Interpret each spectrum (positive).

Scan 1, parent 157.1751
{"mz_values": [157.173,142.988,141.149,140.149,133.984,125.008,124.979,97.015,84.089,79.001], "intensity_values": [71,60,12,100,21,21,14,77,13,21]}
Mass differences fit NH3 to 140.149. Retention time: 0.2 min.

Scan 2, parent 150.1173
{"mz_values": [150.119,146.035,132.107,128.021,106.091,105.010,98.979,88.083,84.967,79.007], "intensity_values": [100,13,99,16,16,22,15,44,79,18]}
Mass differences fit H2O to 132.107. Retention time: 0.3 min.

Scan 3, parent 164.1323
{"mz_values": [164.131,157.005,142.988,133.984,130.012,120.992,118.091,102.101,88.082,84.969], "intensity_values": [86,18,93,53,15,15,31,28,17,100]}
Mass differences fit C2H6O to 118.091. Retention time: 0.3 min.

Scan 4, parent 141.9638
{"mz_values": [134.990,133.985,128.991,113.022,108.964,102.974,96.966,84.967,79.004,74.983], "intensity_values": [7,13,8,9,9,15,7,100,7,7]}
Likely inorganic or metal-containing ion. This scan alone may not settle the call. Retention time: 0.3 min.

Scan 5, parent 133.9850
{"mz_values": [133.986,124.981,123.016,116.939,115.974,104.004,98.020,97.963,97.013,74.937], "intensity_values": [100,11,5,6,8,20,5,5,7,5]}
Mass differences fit H2O to 115.974, 2 H2O to 97.963. Retention time: 0.7 min.

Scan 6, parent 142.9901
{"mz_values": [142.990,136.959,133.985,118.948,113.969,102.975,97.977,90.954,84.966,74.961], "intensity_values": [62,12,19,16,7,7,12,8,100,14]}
Likely inorganic or metal-containing ion. Retention time: 0.9 min.

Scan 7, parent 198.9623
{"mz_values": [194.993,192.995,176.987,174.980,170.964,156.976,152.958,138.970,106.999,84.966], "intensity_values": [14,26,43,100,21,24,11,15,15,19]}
Likely inorganic or metal-containing ion. This scan alone may not settle the call. Retention time: 1.0 min.

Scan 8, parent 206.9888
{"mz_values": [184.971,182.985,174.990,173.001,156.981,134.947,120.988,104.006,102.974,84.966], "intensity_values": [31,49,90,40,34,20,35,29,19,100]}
Mass differences fit H2S to 173.001, C3H2O3 to 120.988. Retention time: 1.1 min.

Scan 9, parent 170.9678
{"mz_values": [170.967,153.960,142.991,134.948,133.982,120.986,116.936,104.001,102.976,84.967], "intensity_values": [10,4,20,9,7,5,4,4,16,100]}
Likely inorganic or metal-containing ion. Retention time: 1.6 min.

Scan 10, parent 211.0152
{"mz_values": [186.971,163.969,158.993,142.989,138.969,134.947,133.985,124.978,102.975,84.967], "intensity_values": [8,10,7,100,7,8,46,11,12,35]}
Likely inorganic or metal-containing ion. Retention time: 1.8 min.

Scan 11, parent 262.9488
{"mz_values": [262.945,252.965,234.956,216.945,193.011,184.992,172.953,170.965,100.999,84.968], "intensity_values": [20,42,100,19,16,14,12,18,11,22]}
Mass differences fit CH2O2 to 216.945. Retention time: 1.8 min.

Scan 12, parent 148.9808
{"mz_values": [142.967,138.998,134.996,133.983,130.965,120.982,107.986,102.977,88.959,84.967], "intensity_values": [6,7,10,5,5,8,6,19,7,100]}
Likely inorganic or metal-containing ion. Retention time: 1.9 min.

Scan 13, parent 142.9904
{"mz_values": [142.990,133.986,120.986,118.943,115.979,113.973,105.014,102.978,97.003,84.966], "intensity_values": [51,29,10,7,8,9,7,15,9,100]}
Likely inorganic or metal-containing ion. Retention time: 2.0 min.

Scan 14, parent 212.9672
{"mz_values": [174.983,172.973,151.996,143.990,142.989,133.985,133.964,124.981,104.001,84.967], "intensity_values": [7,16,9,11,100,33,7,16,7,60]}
Likely inorganic or metal-containing ion. Retention time: 2.0 min.

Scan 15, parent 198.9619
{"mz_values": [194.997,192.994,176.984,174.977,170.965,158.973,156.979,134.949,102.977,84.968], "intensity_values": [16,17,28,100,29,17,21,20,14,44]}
Likely inorganic or metal-containing ion. This scan alone may not settle the call. Retention time: 2.1 min.

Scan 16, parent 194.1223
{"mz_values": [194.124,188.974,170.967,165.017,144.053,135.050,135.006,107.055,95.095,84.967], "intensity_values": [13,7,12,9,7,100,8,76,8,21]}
Mass differences fit C3H9N to 135.050. Retention time: 2.2 min.

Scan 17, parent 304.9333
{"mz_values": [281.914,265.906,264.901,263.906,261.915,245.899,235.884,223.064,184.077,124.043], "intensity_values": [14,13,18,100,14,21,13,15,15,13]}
Likely inorganic or metal-containing ion. This scan alone may not settle the call. Retention time: 2.4 min.

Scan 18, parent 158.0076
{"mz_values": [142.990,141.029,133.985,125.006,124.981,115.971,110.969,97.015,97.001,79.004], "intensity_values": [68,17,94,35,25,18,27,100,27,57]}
Not annotated. Retention time: 2.7 min.

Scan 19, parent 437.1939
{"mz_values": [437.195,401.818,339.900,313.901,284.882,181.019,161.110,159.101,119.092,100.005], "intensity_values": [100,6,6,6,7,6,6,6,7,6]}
Tentative composition C24H30NaO6+. Another ion of the same compound would help confirm this. Retention time: 3.3 min.

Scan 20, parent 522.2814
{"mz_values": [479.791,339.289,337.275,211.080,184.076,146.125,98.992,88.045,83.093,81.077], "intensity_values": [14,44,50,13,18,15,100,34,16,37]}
Tentative composition C24H45NO9P+. This scan alone may not settle the call. Much of the strong signal is not assigned to this ion. Retention time: 3.5 min.

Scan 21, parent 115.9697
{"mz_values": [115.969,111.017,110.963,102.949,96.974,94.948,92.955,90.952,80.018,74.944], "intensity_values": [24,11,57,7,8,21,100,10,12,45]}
Likely inorganic or metal-containing ion. Retention time: 3.7 min.

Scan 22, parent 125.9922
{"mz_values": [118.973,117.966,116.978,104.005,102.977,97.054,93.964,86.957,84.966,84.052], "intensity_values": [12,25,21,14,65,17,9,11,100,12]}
Likely inorganic or metal-containing ion. This scan alone may not settle the call. Retention time: 3.9 min.

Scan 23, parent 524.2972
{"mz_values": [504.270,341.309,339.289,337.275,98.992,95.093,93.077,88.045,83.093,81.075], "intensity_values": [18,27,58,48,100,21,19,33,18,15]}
Tentative composition C24H47NO9P+. This scan alone may not settle the call. Retention time: 4.2 min.

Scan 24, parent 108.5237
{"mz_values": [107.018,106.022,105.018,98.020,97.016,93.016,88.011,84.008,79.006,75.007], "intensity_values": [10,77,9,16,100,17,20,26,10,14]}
Unassigned. Retention time: 4.4 min.

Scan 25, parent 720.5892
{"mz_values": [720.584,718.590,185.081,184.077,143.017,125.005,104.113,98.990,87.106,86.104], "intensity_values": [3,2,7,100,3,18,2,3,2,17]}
Likely the lipid PC O-32:0 (C40H82NO7P, [M+H]+). Retention time: 4.6 min.
Annotated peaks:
  184.077 = C12H10NO+

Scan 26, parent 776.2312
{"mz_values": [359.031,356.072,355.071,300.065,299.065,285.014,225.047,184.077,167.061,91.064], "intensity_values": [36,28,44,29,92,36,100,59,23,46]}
Likely siloxane background ion. Retention time: 5.4 min.

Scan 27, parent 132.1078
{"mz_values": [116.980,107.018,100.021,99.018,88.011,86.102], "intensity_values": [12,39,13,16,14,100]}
Mass differences fit CH2O2 to 86.102. Retention time: 5.7 min.

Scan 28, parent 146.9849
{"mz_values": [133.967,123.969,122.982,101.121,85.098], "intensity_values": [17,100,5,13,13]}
Likely inorganic or metal-containing ion. This scan alone may not settle the call. Retention time: 6.0 min.

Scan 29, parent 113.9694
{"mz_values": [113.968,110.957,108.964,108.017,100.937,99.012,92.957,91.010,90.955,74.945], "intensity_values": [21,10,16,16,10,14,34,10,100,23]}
Likely inorganic or metal-containing ion. Retention time: 6.4 min.

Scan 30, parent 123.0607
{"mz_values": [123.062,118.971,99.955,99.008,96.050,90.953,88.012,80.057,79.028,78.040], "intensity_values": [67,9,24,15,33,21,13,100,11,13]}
Mass differences fit HCN to 96.050, CH3NO to 78.040. Retention time: 6.6 min.

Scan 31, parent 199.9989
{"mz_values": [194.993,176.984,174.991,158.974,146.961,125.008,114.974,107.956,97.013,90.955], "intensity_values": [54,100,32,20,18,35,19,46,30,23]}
Likely inorganic or metal-containing ion. Retention time: 6.7 min.

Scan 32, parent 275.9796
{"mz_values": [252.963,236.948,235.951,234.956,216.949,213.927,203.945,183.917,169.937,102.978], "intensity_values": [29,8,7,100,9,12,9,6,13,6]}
Likely inorganic or metal-containing ion. Retention time: 6.7 min.

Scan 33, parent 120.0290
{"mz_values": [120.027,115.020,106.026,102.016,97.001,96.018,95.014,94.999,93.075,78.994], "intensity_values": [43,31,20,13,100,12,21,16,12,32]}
Unknown. Retention time: 6.7 min.

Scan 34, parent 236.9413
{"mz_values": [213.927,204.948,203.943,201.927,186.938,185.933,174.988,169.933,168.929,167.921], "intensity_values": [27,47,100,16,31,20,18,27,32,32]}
Likely inorganic or metal-containing ion. This scan alone may not settle the call. Retention time: 6.8 min.

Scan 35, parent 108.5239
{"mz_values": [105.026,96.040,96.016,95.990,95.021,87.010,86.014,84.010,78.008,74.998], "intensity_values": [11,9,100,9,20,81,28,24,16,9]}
No confident match or formula. Retention time: 6.8 min.

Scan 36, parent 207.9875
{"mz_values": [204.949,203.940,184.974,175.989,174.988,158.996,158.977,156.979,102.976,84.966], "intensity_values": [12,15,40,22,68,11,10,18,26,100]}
Likely inorganic or metal-containing ion. This scan alone may not settle the call. Retention time: 7.0 min.

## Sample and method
Acquired on: impact
Sample metadata: run type: blank; method: LC-MS C18 positive ESI, maXis Impact
